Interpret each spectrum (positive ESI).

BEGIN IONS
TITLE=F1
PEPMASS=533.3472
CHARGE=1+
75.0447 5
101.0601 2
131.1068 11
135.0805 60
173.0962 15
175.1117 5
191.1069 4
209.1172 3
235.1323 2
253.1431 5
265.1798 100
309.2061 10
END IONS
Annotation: Peaks explained: 265.1798 C16H25O3+, 173.0962 C12H13O+, 135.0805 C9H11O+. Likely CCCCOCCOCC(O)COc1ccc(C(C)(C)c2ccc(OCC(O)COCCCC)cc2)cc1 (C31H48O7, [M+H]+). Likely class: Benzene and substituted derivatives. Retention 503 s.
Chance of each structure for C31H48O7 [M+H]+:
  0.74 CCCCOCCOCC(O)COc1ccc(C(C)(C)c2ccc(OCC(O)COCCCC)cc2)cc1
  0.26 not listed

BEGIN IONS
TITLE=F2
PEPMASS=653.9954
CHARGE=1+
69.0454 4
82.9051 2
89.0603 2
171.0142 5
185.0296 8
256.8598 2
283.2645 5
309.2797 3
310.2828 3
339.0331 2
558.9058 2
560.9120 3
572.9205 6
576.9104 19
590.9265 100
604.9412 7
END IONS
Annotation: Reads as inorganic or metal-containing ion. Retention 461 s.

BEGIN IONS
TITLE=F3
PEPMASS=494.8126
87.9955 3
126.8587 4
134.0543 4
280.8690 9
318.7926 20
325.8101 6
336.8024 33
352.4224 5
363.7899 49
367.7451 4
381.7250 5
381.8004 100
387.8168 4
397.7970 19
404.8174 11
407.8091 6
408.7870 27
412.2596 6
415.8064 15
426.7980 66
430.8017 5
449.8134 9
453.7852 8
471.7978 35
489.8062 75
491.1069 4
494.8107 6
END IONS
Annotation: Reads as inorganic or metal-containing ion. Retention 509 s.

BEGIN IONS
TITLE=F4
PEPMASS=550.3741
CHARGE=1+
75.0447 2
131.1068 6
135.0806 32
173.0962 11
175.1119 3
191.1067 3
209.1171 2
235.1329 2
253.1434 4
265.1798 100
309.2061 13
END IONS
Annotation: Fragments: 309.2061 C18H29O4+, 265.1798 C16H25O3+, 173.0962 C12H13O+, 135.0806 C9H11O+. Tentatively CCCCOCCOCC(O)COc1ccc(C(C)(C)c2ccc(OCC(O)COCCCC)cc2)cc1 (C31H48O7, [M+NH4]+). Likely class: Benzene and substituted derivatives. Retention 502 s.
Chance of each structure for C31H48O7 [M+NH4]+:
  0.65 CCCCOCCOCC(O)COc1ccc(C(C)(C)c2ccc(OCC(O)COCCCC)cc2)cc1
  0.03 CC(C)COCCOCC(O)COc1ccc(C(C)(C)c2ccc(OCC(O)COCC(C)C)cc2)cc1 (in silico)
  0.32 not listed

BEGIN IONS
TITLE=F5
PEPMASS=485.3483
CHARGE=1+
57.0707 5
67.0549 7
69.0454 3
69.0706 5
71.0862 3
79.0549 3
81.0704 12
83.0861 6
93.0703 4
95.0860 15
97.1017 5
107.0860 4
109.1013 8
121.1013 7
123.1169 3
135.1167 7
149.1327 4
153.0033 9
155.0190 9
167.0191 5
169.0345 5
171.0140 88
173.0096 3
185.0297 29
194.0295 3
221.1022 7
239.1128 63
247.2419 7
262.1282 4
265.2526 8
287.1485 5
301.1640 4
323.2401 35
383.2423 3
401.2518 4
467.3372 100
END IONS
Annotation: Neutral losses: H2O to 467.3372. Low-mass fragments fit 109.1013 C8H13+, 95.0860 C7H11+, 81.0704 C6H9+. Retention 481 s.

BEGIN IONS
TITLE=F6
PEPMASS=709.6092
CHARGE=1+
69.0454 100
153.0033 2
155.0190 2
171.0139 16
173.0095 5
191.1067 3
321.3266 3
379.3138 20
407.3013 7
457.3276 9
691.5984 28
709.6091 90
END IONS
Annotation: Neutral losses: H2O to 691.5984. Low-mass fragments fit 69.0454 C3H5N2+. Retention 488 s.

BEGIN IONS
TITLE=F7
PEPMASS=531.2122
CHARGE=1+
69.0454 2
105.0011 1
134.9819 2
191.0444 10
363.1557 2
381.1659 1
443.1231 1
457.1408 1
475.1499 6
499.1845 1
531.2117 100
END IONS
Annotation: Candidate ion formulas, none certain: C22H35N4O9S+ (90% of fragment height). Neutral losses: C4H8 to 475.1499. Low-mass fragments fit 69.0454 C3H5N2+. Retention 466 s.

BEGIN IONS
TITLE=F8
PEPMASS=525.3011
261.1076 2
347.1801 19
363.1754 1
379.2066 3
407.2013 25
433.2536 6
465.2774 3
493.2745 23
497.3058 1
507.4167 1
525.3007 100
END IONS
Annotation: Candidate ion formulas, none certain: C35H41O4+ (89% of fragment height). Neutral losses: CH4O to 493.2745. Retention 477 s.

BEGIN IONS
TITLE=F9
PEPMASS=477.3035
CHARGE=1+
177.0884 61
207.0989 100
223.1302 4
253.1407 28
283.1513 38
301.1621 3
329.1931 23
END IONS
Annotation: Unassigned. Retention 468 s.

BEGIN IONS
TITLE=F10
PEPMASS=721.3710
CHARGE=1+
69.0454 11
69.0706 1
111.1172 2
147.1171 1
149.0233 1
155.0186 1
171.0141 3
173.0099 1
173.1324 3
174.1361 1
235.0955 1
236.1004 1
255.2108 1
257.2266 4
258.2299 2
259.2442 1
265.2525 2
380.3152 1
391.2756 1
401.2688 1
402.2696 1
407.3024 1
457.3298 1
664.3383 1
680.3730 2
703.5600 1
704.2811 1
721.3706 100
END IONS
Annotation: Ion C43H54NaO8+, likely [M+Na]+ of C43H54O8; structure open. Likely class: Benzene and substituted derivatives. This ion alone may not settle the call. Retention 466 s.

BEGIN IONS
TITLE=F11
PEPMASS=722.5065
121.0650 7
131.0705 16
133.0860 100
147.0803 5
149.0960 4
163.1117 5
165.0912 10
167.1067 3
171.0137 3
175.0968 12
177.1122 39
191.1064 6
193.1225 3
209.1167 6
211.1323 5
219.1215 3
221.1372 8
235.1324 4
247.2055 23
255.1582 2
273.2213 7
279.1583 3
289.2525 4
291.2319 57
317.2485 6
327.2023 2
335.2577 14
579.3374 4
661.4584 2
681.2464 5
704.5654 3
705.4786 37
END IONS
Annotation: Assigned ions: 705.4786 C37H69O12+, 291.2319 C19H31O2+, 247.2055 C17H27O+, 177.1122 C8H17O4+, 133.0860 C6H13O3+, 131.0705 C6H11O3+. [M+NH4]+ of C37H68O12; a weak lead is CCCCCCCCCc1ccc(OCCOCCOCCOCCOCCOCCOCCOCCOCCOCCOCCO)cc1 or something close to it. Likely class: Phenol ethers. Retention 508 s.
Chance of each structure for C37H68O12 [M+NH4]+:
  0.39 CCCCCCCCCc1ccc(OCCOCCOCCOCCOCCOCCOCCOCCOCCOCCOCCO)cc1
  0.05 CCCCCCC(C)(C)c1ccc(OCCOCCOCCOCCOCCOCCOCCOCCOCCOCCOCCO)cc1
  0.05 CCC(C)CCC(CC)c1ccc(OCCOCCOCCOCCOCCOCCOCCOCCOCCOCCOCCO)cc1
  0.04 CCCCCC(C)(CC)c1ccc(OCCOCCOCCOCCOCCOCCOCCOCCOCCOCCOCCO)cc1
  0.47 not listed

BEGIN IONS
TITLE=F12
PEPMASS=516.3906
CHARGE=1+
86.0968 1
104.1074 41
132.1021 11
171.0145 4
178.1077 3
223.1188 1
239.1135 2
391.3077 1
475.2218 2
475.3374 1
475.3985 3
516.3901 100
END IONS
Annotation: [M+H]+ of C28H53NO7; a weak lead is LDGCC 18:1, CCCCCCCCC=CCCCCCCCC(=O)OCC(O)COC(OCC[N+](C)(C)C)C(=O)[O-] or something close to it. A better scan would help confirm this. Retention 451 s.
Chance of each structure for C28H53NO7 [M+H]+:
  0.58 LDGCC 18:1, CCCCCCCCC=CCCCCCCCC(=O)OCC(O)COC(OCC[N+](C)(C)C)C(=O)[O-]
  0.42 not listed

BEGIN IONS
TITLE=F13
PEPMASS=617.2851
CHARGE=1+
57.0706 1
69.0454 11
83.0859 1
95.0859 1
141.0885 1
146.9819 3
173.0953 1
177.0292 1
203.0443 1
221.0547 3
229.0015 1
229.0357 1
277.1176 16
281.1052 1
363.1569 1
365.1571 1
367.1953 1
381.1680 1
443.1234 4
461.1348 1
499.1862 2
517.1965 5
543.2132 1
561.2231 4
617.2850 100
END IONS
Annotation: Neutral losses: C4H8 to 561.2231. Low-mass fragments fit 69.0454 C3H5N2+. Retention 488 s.

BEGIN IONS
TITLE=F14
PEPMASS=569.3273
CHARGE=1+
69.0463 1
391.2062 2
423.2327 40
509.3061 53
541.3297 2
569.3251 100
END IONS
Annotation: Candidate ion formulas, none certain: C37H45O5+ (95% of fragment height). Neutral losses: C2H4O2 to 509.3061. Retention 496 s.

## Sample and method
Source: Althaea officinalis
Instrument: Orbitrap Fusion
Material: leaf
Setting: botanical garden, adult live plants
Dataset: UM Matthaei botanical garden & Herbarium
